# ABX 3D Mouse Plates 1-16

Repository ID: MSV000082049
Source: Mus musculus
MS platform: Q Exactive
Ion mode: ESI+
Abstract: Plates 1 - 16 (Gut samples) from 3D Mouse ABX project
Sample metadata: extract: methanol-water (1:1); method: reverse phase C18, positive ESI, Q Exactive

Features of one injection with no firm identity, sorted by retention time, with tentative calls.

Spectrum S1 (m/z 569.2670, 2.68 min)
56.0500 44 C3H6N+
70.0655 999 C4H8N+
72.0811 366 C4H10N+
74.0601 33
84.0447 159 C4H6NO+
84.0809 271 C5H10N+
86.0966 685 C5H12N+
101.0710 72 C4H9N2O+
102.0551 94 C4H8NO2+
110.0715 277 C5H8N3+
116.0708 35
120.0806 111 C8H10N+
126.0548 39
129.1023 314
130.0856 41 C6H12NO2+
136.0756 87 C8H10NO+
147.1124 37
169.1339 91 C9H17N2O+
173.0927 112 C7H13N2O3+
181.0973 42 C9H13N2O2+
183.1491 77 C10H19N2O+
185.1648 86 C10H21N2O+
187.1082 38
197.1286 71 C10H17N2O2+
211.1448 73 C11H19N2O2+
270.1449 140 C12H20N3O4+
466.2440 117
569.2690 372 precursor
Best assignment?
C26H38N6NaO7+; most likely C26H38N6O7 as [M+Na]+. No structure assigned. Another ion of the same compound would help confirm this. (p = 0.76)

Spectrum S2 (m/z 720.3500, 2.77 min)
70.0655 999 C4H8N+
72.0812 266 C4H10N+
74.0604 62 C3H8NO+
77.0773 46
84.0448 225 C4H6NO+
84.0811 220 C5H10N+
86.0967 711 C5H12N+
87.0996 51
101.0712 190 C4H9N2O+
110.0714 268 C5H8N3+
116.0705 52 C5H10NO2+
120.0811 81 C8H10N+
129.1023 274
130.1054 58
136.0760 62 C8H10NO+
139.1057 58
147.0761 48 C5H11N2O3+
162.0551 59 C9H8NO2+
201.1232 51 C9H17N2O3+
215.1390 64 C10H19N2O3+
466.7639 51
607.2698 75 C39H35N4O3+
707.3990 49
720.3546 212 precursor
What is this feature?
Ion formula probably C40H46N7O6+. Another ion of the same compound would help confirm this. (p = 0.50)

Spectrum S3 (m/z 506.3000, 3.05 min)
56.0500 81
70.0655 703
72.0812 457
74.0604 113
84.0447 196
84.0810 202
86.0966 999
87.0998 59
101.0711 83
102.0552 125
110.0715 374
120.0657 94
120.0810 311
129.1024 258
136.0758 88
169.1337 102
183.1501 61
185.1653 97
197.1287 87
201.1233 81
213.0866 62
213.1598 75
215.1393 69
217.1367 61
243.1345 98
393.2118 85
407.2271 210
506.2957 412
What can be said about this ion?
Low-mass fragments fit 169.1337 C9H17N2O+, 136.0758 C8H10NO+, 120.0810 C8H10N+, 120.0657 C4H10NO3+, 110.0715 C5H8N3+, 102.0552 C4H8NO2+, 101.0711 C4H9N2O+, 86.0966 C5H12N+, 84.0810 C5H10N+, 84.0447 C4H6NO+, 74.0604 C3H8NO+, 72.0812 C4H10N+, 70.0655 C4H8N+, 56.0500 C3H6N+. Often a marker: 120.0810 (phenylalanine immonium), 110.0715 (histidine immonium), 86.0966 (leucine or isoleucine immonium); isomers are possible. No confident formula. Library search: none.

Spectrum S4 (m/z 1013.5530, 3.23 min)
70.0655 999 C4H8N+
72.0810 268 C4H10N+
78.9968 58
86.0965 243 C5H12N+
155.0820 87 C7H11N2O2+
162.1260 71
227.1023 71 C10H15N2O4+
617.0495 68
931.0847 78
1002.4525 75
Annotation?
C50H77N8O14+; most likely C25H38N4O7 as [2M+H]+. No structure assigned. Another ion of the same compound would help confirm this. (p = 0.85)

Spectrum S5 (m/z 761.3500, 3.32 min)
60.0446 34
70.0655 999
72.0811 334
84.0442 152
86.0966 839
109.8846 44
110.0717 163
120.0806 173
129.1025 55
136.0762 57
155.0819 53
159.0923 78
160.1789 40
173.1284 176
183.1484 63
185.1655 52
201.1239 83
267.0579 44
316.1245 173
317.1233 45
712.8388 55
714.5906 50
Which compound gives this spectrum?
Low-mass fragments fit 173.1284 C8H17N2O2+, 159.0923 C10H11N2+, 155.0819 C7H11N2O2+, 136.0762 C8H10NO+, 120.0806 C8H10N+, 110.0717 C5H8N3+, 86.0966 C5H12N+, 84.0442 C4H6NO+, 72.0811 C4H10N+, 70.0655 C4H8N+. Often a marker: 120.0806 (phenylalanine immonium), 110.0717 (histidine immonium), 86.0966 (leucine or isoleucine immonium); isomers are possible. No confident formula. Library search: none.

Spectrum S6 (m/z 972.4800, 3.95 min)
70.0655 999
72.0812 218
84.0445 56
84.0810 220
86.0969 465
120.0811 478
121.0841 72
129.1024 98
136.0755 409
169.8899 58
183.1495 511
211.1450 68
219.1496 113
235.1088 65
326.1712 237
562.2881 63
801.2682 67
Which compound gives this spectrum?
Low-mass fragments fit 120.0811 C8H10N+, 86.0969 C5H12N+, 84.0810 C5H10N+, 84.0445 C4H6NO+, 72.0812 C4H10N+, 70.0655 C4H8N+. Often a marker: 120.0811 (phenylalanine immonium), 86.0969 (leucine or isoleucine immonium), 84.0810 (lysine or pipecolate immonium); isomers are possible. No confident formula. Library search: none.

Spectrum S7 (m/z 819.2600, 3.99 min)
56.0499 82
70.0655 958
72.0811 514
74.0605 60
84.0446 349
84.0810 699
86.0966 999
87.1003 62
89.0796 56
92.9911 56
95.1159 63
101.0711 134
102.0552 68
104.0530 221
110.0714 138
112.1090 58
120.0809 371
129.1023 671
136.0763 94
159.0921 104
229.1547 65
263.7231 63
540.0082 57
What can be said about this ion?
Low-mass fragments fit 159.0921 C10H11N2+, 136.0763 C8H10NO+, 120.0809 C8H10N+, 110.0714 C5H8N3+, 102.0552 C4H8NO2+, 101.0711 C4H9N2O+, 86.0966 C5H12N+, 84.0810 C5H10N+, 84.0446 C4H6NO+, 74.0605 C3H8NO+, 72.0811 C4H10N+, 70.0655 C4H8N+, 56.0499 C3H6N+. Often a marker: 120.0809 (phenylalanine immonium), 86.0966 (leucine or isoleucine immonium), 84.0810 (lysine or pipecolate immonium); isomers are possible. No confident formula. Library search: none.

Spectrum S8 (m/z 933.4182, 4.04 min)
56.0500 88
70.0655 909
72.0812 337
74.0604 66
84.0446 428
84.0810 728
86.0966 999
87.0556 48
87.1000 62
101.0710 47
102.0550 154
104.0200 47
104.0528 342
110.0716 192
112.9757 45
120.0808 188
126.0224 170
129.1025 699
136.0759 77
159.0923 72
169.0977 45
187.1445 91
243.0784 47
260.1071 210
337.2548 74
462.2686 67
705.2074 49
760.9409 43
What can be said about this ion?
Low-mass fragments fit 159.0923 C10H11N2+, 136.0759 C8H10NO+, 120.0808 C8H10N+, 110.0716 C5H8N3+, 102.0550 C4H8NO2+, 86.0966 C5H12N+, 84.0810 C5H10N+, 84.0446 C4H6NO+, 74.0604 C3H8NO+, 72.0812 C4H10N+, 70.0655 C4H8N+, 56.0500 C3H6N+. Often a marker: 120.0808 (phenylalanine immonium), 110.0716 (histidine immonium), 86.0966 (leucine or isoleucine immonium); isomers are possible. No confident formula. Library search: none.

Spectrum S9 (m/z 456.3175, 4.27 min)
59.0497 806 C3H7O+
103.0755 185 C5H11O2+
117.0911 80 C6H13O2+
131.0705 999 C6H11O3+
132.0113 31
Annotation?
C21H46NO9+; most likely C21H42O9 as [M+NH4]+. No structure assigned. A better scan would help confirm this. (p = 0.88).
Ranked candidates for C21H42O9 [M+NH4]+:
  CC(O)COC(C)COC(C)COC(C)COC(C)COC(C)COC(C)C(=O)O (in silico) 0.13
  CC(O)COC(C)COC(C)COC(C)COC(C)COC(C)COCCC(=O)O 0.04
  something else 0.83

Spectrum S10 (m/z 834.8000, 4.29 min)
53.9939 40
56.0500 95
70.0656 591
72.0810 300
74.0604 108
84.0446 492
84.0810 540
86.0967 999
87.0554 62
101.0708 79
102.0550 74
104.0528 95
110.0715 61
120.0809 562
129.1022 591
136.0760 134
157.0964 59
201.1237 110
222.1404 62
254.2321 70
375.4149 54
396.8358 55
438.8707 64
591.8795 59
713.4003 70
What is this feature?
Low-mass fragments fit 136.0760 C8H10NO+, 120.0809 C8H10N+, 110.0715 C5H8N3+, 102.0550 C4H8NO2+, 101.0708 C4H9N2O+, 87.0554 C3H7N2O+, 86.0967 C5H12N+, 84.0810 C5H10N+, 84.0446 C4H6NO+, 74.0604 C3H8NO+, 72.0810 C4H10N+, 70.0656 C4H8N+, 56.0500 C3H6N+. Often a marker: 120.0809 (phenylalanine immonium), 86.0967 (leucine or isoleucine immonium), 84.0810 (lysine or pipecolate immonium); isomers are possible. No confident formula. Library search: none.

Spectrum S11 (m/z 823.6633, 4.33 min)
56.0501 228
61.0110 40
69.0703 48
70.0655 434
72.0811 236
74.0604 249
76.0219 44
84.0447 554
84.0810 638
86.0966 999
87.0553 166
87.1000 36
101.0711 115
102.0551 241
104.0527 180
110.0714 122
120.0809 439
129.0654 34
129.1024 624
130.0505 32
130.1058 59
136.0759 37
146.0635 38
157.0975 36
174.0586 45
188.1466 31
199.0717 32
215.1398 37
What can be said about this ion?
Low-mass fragments fit 120.0809 C8H10N+, 110.0714 C5H8N3+, 102.0551 C4H8NO2+, 101.0711 C4H9N2O+, 87.0553 C3H7N2O+, 86.0966 C5H12N+, 84.0810 C5H10N+, 84.0447 C4H6NO+, 74.0604 C3H8NO+, 72.0811 C4H10N+, 70.0655 C4H8N+, 56.0501 C3H6N+. Often a marker: 120.0809 (phenylalanine immonium), 86.0966 (leucine or isoleucine immonium), 84.0810 (lysine or pipecolate immonium); isomers are possible. No confident formula. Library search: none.

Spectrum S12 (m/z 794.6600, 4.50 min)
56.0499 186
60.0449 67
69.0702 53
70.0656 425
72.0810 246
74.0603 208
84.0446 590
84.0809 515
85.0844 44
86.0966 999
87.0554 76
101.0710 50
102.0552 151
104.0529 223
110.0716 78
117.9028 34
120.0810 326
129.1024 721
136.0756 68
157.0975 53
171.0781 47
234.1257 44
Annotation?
Low-mass fragments fit 157.0975 C7H13N2O2+, 136.0756 C8H10NO+, 120.0810 C8H10N+, 110.0716 C5H8N3+, 102.0552 C4H8NO2+, 87.0554 C3H7N2O+, 86.0966 C5H12N+, 84.0809 C5H10N+, 84.0446 C4H6NO+, 74.0603 C3H8NO+, 72.0810 C4H10N+, 70.0656 C4H8N+, 69.0702 C5H9+, 60.0449 C2H6NO+, 56.0499 C3H6N+. Often a marker: 120.0810 (phenylalanine immonium), 86.0966 (leucine or isoleucine immonium), 84.0809 (lysine or pipecolate immonium); isomers are possible. No confident formula. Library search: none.

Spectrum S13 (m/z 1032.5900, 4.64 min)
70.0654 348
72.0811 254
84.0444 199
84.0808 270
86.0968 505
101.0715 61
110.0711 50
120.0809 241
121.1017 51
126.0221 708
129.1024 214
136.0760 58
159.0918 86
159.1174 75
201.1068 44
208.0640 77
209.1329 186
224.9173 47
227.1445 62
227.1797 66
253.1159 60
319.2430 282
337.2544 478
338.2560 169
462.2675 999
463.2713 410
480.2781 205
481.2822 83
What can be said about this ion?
Ion formula C52H91N2O14S2+; adduct and structure open. The selected precursor is its M+1 isotope peak. (p = 0.98)

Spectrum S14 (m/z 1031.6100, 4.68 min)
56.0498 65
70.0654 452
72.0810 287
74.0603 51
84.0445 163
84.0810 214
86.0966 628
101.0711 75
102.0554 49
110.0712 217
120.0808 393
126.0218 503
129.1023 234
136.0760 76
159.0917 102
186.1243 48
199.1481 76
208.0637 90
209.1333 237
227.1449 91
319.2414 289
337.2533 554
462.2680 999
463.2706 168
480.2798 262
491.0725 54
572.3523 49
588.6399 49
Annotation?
Low-mass fragments fit 159.0917 C10H11N2+, 136.0760 C8H10NO+, 120.0808 C8H10N+, 110.0712 C5H8N3+, 101.0711 C4H9N2O+, 86.0966 C5H12N+, 84.0810 C5H10N+, 84.0445 C4H6NO+, 74.0603 C3H8NO+, 72.0810 C4H10N+, 70.0654 C4H8N+, 56.0498 C3H6N+. Often a marker: 120.0808 (phenylalanine immonium), 110.0712 (histidine immonium), 86.0966 (leucine or isoleucine immonium); isomers are possible. No confident formula. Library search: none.

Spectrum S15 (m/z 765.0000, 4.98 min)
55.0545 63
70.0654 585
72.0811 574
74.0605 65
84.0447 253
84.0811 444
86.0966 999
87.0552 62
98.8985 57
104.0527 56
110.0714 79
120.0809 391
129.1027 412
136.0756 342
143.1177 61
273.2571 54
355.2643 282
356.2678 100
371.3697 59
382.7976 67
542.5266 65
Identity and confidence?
Low-mass fragments fit 143.1177 C7H15N2O+, 136.0756 C8H10NO+, 120.0809 C8H10N+, 110.0714 C5H8N3+, 87.0552 C3H7N2O+, 86.0966 C5H12N+, 84.0811 C5H10N+, 84.0447 C4H6NO+, 74.0605 C3H8NO+, 72.0811 C4H10N+, 70.0654 C4H8N+, 55.0545 C4H7+. Often a marker: 136.0756 (tyrosine immonium), 120.0809 (phenylalanine immonium), 86.0966 (leucine or isoleucine immonium); isomers are possible. No confident formula. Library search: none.
